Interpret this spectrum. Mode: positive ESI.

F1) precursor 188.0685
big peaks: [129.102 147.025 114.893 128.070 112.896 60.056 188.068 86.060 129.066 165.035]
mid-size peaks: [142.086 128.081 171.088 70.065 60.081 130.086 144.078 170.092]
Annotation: Losses from the precursor: CO2 to 144.078. By mass alone: 86.060 C4H8NO+, 70.065 C4H8N+, 60.081 C3H10N+. Often a marker: 70.065 (proline immonium); isomers are possible. It comes off at 16 s.

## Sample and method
Source given for the study: built environment
Mass spectrometer: Q Exactive
This injection: surface location: stair_handrail; material: metal surface swab; method: C18 positive ESI Q Exactive Plus; extract: 50% ethanol; setting: research building
Title: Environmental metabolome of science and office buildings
Tags: built environment
